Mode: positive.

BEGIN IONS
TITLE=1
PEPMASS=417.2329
229.1179 28 C10H17N2O4+
201.1224 50 C9H17N2O3+
189.1230 41 C8H17N2O3+
86.0965 100 C5H12N+
END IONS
Likely formula C18H32N4O7 ([M+H]+, ion C18H33N4O7+). Class: Polypeptides. A better scan would help confirm this. Estimated probability 0.90.

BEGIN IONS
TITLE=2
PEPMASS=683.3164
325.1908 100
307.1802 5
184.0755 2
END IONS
Candidate ion formulas, none certain: C36H47N2O11+ (95% of fragment height). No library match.

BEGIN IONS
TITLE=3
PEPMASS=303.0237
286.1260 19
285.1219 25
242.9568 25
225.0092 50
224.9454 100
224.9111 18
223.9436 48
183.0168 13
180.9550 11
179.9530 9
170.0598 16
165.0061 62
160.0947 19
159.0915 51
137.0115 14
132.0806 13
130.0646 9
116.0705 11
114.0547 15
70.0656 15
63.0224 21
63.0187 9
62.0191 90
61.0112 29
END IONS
Small ions: 70.0656 C4H8N+. No formula scored well. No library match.

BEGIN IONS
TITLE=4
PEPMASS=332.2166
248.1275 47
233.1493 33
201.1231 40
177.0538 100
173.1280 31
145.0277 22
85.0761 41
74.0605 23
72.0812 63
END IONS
Small ions: 173.1280 C8H17N2O2+, 85.0761 C4H9N2+, 74.0605 C3H8NO+, 72.0812 C4H10N+. No formula scored well. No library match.

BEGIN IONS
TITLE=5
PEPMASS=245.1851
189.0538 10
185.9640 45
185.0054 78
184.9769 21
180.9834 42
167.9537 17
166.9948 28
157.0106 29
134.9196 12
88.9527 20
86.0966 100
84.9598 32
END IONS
Ion formula probably C12H25N2O3+. A better scan would help confirm this. Much of the strong signal is not assigned to this ion.

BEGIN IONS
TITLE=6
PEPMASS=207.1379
207.1372 20 C13H19O2+ (precursor)
196.9561 21
189.1277 16 C13H17O+
178.9460 12
165.1273 10 C11H17O+
161.1325 12 C12H17+
149.0962 39 C10H13O+
147.1168 10 C11H15+
144.9878 17
123.0804 43 C8H11O+
119.0854 11 C9H11+
107.0856 13 C8H11+
95.0858 100 C7H11+
92.0275 11
85.0652 13 C5H9O+
79.0216 25
78.0140 58
67.0548 14 C5H7+
62.9906 18
END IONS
The ion is C13H19O2+. A better scan would help confirm this. Estimated probability 0.98.

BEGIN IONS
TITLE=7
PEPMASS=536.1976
357.1174 9 C16H21O9+
339.1057 9
177.0546 100 C10H9O3+
145.0284 17 C9H5O2+
END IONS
[M+NH4]+ of C22H30O14; a weak lead is COc1cc(C=CC(=O)OCC2OC(CO)(OC3OC(CO)C(O)C(O)C3O)C(O)C2O)ccc1O or something close to it. Class: Cinnamic acids and derivatives. Estimated probability 0.52.
Ranked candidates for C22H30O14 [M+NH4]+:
0.13 Sibiricose A5, COc1cc(C=CC(=O)OC2C(O)C(CO)OC2(CO)OC2OC(CO)C(O)C(O)C2O)ccc1O
0.06 COc1cc(C=CC(=O)OCC2OC(CO)(OC3OC(CO)C(O)C(O)C3O)C(O)C2O)ccc1O
0.06 Arillatose B, COc1cc(C=CC(=O)OCC2OC(OC3(CO)OC(CO)C(O)C3O)C(O)C(O)C2O)ccc1O
0.75 other

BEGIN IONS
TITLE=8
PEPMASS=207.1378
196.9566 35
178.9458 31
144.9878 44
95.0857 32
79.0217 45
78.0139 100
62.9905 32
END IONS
The ion is C13H19O2+. A better scan would help confirm this. Much of the strong signal is not assigned to this ion.

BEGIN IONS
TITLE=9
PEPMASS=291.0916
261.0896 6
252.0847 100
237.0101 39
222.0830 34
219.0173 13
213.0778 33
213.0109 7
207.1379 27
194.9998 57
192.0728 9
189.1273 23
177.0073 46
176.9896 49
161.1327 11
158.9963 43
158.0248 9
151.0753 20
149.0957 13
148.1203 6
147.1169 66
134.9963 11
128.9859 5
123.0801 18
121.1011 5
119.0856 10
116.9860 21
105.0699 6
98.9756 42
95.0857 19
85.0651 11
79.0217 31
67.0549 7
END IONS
Small ions: 151.0753 C9H11O2+, 147.1169 C11H15+, 119.0856 C9H11+, 105.0699 C8H9+, 95.0857 C7H11+, 85.0651 C5H9O+. No formula scored well. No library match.

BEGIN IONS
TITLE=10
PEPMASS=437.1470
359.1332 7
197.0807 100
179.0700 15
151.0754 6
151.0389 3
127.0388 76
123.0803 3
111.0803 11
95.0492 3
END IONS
Small ions: 151.0754 C9H11O2+, 127.0388 C6H7O3+, 111.0803 C7H11O+. Candidate ion formulas, none certain: C18H29O10S+ (97% of fragment height); C20H26N2O7P+ (92% of fragment height). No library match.

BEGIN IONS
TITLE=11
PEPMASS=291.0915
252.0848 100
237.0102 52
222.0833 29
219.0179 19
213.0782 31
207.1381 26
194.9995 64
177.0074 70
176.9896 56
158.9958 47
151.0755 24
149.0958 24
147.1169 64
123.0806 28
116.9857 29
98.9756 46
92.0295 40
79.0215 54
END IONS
Small ions: 151.0755 C9H11O2+, 147.1169 C11H15+, 123.0806 C8H11O+. No formula scored well. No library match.

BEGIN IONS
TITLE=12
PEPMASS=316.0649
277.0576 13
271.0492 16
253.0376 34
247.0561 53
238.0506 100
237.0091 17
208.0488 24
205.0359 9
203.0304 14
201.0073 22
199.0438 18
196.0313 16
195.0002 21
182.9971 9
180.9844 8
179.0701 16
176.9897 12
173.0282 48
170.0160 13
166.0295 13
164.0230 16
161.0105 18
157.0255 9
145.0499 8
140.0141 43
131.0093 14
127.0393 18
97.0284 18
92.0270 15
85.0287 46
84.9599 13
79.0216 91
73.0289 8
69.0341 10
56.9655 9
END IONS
Reads as calcium adduct ion (CaC12H20O5S+). Estimated probability 0.57.

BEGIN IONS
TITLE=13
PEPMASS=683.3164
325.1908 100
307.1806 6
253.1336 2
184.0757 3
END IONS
Candidate ion formulas, none certain: C36H47N2O11+ (100% of fragment height). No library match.

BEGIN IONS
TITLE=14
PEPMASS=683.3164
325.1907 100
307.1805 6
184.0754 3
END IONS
Candidate ion formulas, none certain: C36H47N2O11+ (94% of fragment height). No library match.

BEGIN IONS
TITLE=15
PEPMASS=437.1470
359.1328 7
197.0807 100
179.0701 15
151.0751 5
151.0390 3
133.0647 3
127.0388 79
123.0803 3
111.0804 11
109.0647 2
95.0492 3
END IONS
Small ions: 127.0388 C6H7O3+, 111.0804 C7H11O+. Candidate ion formulas, none certain: C18H29O10S+ (95% of fragment height). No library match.

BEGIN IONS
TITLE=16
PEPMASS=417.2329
342.2012 16
229.1178 26 C10H17N2O4+
201.1230 48 C9H17N2O3+
189.1228 38 C8H17N2O3+
86.0966 100 C5H12N+
END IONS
Likely formula C18H32N4O7 ([M+H]+, ion C18H33N4O7+). Class: Polypeptides. A better scan would help confirm this. Estimated probability 0.90.
